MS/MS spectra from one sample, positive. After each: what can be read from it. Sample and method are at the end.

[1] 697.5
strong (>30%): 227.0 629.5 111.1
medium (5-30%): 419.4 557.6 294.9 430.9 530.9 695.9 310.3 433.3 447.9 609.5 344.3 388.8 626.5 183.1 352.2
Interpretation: Likely inorganic or metal-containing ion. It comes off at 12.1 min.

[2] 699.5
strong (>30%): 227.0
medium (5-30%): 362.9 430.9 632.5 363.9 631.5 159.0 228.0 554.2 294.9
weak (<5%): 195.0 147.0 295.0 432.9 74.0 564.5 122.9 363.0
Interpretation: Likely inorganic or metal-containing ion. It comes off at 12.9 min.

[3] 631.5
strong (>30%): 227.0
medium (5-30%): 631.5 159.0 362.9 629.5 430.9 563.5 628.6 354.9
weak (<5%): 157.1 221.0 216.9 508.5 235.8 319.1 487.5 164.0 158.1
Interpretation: Likely inorganic or metal-containing ion. It comes off at 13.1 min.

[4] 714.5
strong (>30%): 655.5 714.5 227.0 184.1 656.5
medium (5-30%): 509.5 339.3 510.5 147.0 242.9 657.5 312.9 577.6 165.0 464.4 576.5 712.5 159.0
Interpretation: Tentative composition C38H78NNaO7P+. This ion alone may not settle the call. It comes off at 13.2 min.

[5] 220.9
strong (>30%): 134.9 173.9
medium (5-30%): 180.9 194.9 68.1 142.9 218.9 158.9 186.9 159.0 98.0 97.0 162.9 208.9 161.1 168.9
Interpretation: Likely inorganic or metal-containing ion. It comes off at 13.3 min.

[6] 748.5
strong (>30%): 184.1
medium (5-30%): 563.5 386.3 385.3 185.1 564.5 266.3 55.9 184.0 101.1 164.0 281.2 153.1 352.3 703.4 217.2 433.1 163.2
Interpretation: Tentative composition C40H79NO9P+. This scan alone may not settle the call. It comes off at 13.4 min.

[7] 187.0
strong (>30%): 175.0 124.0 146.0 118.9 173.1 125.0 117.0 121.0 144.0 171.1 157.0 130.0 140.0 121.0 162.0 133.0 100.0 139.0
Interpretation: Likely inorganic or metal-containing ion. It comes off at 13.4 min.

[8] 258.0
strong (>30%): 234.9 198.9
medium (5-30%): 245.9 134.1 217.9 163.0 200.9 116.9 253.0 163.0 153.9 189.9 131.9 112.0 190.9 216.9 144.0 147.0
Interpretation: Likely inorganic or metal-containing ion. It comes off at 13.5 min.

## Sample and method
Study organism: Bryozoan and Tunicates
Acquired on: maXis
Preparation in this study: Invertebrate extracts analysed by UPLC-MS/MS on a maXis instrument.
Study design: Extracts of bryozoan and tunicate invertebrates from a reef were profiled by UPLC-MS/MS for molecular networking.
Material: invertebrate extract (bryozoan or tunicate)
Method: UPLC-MS/MS, maXis
Title: Moorea Reef Invertebrate Interactions UPLC MS/MS
Accession: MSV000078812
